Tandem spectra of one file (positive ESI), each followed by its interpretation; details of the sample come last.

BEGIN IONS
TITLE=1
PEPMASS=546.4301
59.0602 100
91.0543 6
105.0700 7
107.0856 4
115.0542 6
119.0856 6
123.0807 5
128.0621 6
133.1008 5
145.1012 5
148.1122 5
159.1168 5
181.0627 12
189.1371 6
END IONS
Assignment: Low-mass fragments fit 145.1012 C11H13+, 119.0856 C9H11+, 115.0542 C9H7+, 105.0700 C8H9+, 91.0543 C7H7+, 59.0602 C2H7N2+. Formula: undetermined. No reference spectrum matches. Retention time: 10.8 min.

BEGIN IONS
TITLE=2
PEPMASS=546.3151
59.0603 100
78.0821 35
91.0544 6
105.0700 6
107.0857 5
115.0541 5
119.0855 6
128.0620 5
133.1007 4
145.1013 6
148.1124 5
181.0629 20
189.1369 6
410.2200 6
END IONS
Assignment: Low-mass fragments fit 148.1124 C10H14N+, 145.1013 C11H13+, 119.0855 C9H11+, 105.0700 C8H9+, 91.0544 C7H7+, 59.0603 C2H7N2+. Formula: undetermined. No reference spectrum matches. Retention time: 10.8 min.

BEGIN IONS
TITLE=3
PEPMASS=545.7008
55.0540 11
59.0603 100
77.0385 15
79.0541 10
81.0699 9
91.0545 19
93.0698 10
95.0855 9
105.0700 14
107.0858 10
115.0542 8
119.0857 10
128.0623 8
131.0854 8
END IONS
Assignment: Low-mass fragments fit 131.0854 C10H11+, 119.0857 C9H11+, 115.0542 C9H7+, 107.0858 C8H11+, 105.0700 C8H9+, 95.0855 C7H11+, 93.0698 C7H9+, 91.0545 C7H7+, 81.0699 C6H9+, 79.0541 C6H7+, 77.0385 C6H5+, 59.0603 C2H7N2+, 55.0540 C4H7+. Formula: undetermined. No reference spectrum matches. Retention time: 10.6 min.

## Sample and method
Source given for the study: Water
Sample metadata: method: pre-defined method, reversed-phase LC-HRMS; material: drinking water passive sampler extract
